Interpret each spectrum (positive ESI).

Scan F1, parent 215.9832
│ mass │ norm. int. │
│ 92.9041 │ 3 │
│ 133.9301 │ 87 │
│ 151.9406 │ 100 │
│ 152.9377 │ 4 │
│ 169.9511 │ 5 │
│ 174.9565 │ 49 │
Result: Likely inorganic or metal-containing ion. (p = 0.80). Elutes at 730 s.

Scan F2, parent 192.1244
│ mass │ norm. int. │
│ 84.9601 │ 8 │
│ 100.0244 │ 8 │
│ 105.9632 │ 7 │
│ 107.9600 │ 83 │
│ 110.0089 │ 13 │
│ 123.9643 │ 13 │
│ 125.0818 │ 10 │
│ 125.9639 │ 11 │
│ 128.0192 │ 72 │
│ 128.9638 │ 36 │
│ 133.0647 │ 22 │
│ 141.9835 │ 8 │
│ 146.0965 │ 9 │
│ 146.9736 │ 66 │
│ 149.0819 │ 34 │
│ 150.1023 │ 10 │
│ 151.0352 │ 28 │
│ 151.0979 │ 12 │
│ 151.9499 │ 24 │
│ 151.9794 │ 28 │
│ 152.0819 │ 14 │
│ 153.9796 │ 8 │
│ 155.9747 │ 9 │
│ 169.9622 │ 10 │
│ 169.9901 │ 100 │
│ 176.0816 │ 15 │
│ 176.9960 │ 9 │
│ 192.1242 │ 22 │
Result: The ion is C9H14N5+. This scan alone may not settle the call. Some main peaks are unassigned, so the spectrum may be mixed. Elutes at 730 s.

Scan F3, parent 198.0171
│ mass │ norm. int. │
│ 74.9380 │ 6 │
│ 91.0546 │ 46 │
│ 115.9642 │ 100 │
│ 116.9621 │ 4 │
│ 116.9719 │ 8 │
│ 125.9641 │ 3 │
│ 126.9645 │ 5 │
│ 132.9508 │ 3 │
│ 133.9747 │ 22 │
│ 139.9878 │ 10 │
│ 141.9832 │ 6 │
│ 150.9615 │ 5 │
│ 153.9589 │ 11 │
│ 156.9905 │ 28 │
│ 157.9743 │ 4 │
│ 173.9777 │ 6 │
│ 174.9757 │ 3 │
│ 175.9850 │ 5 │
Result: Likely inorganic or metal-containing ion. (p = 0.80). Elutes at 728 s.

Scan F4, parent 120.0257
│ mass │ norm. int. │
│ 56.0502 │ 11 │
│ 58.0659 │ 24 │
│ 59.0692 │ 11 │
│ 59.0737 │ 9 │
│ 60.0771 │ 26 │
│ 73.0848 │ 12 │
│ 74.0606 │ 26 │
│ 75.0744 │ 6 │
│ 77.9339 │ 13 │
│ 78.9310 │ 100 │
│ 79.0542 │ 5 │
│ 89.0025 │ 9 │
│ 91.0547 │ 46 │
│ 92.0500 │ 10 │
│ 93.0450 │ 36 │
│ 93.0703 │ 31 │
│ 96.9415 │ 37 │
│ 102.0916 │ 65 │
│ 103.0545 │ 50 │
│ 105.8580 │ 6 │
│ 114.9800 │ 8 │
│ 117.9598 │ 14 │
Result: Formula: undetermined. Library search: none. Elutes at 728 s.

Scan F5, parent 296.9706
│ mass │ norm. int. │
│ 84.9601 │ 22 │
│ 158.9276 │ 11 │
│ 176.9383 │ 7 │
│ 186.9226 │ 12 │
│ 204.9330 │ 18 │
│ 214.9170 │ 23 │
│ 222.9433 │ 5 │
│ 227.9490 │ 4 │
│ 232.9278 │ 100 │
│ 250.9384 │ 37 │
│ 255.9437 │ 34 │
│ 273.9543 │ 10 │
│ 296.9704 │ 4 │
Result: Likely inorganic or metal-containing ion. (p = 0.80). Elutes at 731 s.

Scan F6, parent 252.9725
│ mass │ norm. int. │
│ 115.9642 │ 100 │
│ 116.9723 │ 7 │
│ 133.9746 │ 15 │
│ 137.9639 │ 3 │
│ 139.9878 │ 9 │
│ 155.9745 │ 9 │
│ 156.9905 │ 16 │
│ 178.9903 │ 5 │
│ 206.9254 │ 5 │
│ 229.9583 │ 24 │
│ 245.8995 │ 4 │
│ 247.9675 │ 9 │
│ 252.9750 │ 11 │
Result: Likely inorganic or metal-containing ion. (p = 0.80). Elutes at 729 s.

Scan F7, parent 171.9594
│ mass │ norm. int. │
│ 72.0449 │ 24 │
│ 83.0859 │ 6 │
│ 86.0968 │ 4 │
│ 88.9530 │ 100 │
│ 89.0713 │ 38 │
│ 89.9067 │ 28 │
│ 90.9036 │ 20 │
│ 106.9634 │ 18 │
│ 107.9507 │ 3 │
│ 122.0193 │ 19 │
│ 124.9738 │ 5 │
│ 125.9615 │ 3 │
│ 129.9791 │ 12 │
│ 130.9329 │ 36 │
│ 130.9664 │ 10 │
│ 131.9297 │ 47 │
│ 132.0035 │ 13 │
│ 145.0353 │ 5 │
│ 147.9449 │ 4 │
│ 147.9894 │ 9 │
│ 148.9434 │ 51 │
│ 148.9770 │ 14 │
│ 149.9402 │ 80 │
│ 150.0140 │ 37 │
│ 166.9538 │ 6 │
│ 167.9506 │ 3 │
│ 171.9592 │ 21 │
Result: Likely inorganic or metal-containing ion. (p = 0.80). Elutes at 730 s.

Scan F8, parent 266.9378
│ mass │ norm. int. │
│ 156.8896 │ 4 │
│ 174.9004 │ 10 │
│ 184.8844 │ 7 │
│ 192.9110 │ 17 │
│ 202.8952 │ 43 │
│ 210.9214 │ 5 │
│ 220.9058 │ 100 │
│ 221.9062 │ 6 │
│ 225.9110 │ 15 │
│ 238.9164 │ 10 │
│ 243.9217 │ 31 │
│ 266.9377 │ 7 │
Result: Likely inorganic or metal-containing ion. (p = 0.80). Elutes at 730 s.

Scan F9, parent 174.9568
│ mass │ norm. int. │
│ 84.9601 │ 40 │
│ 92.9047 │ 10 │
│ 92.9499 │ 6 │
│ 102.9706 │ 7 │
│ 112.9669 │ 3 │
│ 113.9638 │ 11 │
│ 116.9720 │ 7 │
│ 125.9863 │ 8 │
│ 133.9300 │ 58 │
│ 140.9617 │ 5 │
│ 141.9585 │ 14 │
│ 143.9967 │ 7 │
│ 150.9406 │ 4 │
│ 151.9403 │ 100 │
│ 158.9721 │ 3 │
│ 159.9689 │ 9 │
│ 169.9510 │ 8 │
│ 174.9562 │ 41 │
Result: Likely inorganic or metal-containing ion. (p = 0.80). Elutes at 730 s.

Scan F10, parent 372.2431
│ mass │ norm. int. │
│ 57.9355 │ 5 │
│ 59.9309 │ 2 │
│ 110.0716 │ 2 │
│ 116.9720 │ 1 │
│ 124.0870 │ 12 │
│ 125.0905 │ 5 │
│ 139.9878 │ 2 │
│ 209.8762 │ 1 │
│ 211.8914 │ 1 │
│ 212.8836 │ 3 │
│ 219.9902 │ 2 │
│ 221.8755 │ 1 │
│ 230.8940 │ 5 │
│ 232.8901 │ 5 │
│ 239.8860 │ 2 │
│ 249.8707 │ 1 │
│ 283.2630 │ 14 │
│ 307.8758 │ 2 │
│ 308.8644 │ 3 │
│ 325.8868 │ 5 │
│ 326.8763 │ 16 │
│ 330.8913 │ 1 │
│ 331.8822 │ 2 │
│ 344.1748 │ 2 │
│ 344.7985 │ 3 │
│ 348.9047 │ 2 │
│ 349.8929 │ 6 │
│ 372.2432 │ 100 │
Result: Best ion formula, uncertain: C25H30N3+. This scan alone may not settle the call. Elutes at 727 s.

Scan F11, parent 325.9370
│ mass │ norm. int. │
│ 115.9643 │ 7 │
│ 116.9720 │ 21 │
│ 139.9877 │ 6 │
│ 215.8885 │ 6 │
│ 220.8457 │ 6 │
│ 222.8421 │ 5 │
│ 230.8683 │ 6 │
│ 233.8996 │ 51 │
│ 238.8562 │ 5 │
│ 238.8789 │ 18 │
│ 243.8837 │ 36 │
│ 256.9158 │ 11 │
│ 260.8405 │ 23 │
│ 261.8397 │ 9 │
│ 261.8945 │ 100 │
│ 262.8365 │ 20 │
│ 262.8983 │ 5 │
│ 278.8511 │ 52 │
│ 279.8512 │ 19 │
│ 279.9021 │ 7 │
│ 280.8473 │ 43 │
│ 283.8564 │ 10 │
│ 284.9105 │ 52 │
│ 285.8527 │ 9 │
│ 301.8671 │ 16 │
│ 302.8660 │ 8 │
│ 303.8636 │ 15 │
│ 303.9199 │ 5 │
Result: Likely inorganic or metal-containing ion. (p = 0.80). Elutes at 728 s.

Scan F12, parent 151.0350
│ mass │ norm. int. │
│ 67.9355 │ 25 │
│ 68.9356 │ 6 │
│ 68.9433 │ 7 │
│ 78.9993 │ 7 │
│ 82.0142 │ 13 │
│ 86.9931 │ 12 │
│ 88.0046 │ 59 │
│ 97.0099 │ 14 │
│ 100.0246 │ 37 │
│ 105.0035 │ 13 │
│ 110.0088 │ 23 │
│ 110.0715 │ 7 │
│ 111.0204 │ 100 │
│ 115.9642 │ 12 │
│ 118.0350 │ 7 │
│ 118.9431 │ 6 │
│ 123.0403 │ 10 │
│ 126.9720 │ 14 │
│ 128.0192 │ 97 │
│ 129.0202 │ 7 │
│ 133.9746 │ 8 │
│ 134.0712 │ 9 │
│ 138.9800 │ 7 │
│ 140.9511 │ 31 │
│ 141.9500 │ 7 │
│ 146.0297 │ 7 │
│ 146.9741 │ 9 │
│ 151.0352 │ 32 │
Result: Mass differences fit CO to 123.0403. Formula: undetermined. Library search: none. Elutes at 731 s.

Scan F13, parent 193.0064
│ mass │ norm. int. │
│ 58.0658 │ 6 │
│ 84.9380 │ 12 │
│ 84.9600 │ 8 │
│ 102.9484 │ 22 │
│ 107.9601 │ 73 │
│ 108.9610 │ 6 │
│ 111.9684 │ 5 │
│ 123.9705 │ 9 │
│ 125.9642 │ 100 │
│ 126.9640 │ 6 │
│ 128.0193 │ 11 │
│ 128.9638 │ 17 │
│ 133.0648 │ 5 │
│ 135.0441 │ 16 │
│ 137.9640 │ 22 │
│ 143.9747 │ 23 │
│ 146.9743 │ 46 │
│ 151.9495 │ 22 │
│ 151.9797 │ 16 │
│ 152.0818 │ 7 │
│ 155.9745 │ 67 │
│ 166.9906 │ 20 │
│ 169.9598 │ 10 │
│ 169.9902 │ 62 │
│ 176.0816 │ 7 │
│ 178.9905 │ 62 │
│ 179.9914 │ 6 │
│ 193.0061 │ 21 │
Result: Likely inorganic or metal-containing ion. (p = 0.80). Elutes at 732 s.

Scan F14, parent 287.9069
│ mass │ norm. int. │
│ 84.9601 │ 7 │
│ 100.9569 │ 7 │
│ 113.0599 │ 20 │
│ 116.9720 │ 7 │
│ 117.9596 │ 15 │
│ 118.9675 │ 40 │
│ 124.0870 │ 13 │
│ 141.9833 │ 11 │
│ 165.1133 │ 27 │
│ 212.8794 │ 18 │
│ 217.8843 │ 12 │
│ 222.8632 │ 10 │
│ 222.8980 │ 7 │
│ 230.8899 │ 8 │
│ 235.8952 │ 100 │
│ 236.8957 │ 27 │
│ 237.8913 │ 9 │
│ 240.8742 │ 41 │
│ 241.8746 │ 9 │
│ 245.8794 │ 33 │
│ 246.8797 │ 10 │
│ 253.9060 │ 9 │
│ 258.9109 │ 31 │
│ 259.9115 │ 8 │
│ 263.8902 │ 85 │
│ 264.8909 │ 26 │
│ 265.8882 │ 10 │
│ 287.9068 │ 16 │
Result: Likely inorganic or metal-containing ion. (p = 0.80). Elutes at 729 s.

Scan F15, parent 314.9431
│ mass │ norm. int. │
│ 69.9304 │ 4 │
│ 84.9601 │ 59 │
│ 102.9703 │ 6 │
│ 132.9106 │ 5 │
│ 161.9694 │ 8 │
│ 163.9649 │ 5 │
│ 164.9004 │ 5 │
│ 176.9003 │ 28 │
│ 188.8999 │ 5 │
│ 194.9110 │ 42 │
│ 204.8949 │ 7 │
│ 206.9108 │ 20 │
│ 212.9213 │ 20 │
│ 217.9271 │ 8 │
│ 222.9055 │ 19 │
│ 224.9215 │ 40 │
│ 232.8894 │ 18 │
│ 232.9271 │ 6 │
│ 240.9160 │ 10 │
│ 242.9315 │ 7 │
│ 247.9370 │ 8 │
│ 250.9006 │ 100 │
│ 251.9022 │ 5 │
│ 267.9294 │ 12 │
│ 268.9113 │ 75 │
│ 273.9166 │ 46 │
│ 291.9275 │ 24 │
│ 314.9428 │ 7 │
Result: Likely inorganic or metal-containing ion. (p = 0.80). Elutes at 731 s.

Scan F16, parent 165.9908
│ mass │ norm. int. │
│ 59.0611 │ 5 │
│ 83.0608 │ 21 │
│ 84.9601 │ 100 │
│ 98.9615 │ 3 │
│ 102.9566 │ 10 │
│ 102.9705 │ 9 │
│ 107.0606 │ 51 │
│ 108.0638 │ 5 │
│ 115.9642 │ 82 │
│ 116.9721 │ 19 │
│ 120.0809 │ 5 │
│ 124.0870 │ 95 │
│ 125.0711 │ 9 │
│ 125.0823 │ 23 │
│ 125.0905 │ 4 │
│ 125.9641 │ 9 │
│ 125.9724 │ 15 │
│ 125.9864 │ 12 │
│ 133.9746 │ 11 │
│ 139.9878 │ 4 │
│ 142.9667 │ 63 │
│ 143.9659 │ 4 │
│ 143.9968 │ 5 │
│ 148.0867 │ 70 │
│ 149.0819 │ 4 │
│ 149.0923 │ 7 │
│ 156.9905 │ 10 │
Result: Formula: undetermined. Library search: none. Elutes at 728 s.

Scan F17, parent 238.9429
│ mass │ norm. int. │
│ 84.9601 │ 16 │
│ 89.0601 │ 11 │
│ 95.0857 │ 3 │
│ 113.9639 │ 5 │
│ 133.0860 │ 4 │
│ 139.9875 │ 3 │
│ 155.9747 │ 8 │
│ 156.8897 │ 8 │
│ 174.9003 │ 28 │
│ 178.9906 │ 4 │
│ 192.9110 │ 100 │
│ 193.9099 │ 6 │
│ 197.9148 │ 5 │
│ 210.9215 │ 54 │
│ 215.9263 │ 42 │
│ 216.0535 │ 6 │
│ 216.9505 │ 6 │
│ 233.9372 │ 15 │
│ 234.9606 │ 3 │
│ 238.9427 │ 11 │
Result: Likely inorganic or metal-containing ion. (p = 0.80). Elutes at 732 s.

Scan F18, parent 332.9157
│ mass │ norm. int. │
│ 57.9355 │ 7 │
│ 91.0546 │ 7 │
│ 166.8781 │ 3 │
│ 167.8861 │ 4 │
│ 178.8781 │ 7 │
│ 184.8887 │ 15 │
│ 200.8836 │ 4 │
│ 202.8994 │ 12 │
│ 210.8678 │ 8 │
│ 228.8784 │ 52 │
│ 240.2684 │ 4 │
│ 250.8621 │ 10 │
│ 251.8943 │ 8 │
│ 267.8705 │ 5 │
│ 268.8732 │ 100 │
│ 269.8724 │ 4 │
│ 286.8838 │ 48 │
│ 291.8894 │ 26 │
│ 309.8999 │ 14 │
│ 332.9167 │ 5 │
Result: Likely inorganic or metal-containing ion. (p = 0.80). Elutes at 728 s.

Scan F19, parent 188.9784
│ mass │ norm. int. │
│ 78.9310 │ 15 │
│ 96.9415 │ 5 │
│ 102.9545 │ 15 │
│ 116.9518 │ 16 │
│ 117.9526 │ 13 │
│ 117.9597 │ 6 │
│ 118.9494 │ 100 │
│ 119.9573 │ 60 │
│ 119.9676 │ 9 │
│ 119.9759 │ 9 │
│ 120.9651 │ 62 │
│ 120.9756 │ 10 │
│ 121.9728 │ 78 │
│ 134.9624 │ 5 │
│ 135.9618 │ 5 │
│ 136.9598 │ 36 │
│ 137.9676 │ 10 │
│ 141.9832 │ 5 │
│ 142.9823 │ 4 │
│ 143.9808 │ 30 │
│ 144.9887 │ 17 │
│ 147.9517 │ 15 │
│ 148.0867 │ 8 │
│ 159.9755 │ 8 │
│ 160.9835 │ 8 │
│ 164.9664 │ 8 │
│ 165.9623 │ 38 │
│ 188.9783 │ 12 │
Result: Likely inorganic or metal-containing ion. (p = 0.80). Elutes at 728 s.

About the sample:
Instrument: Q Exactive
Method: C18 positive ESI Q Exactive Plus
Run type: standard
Title: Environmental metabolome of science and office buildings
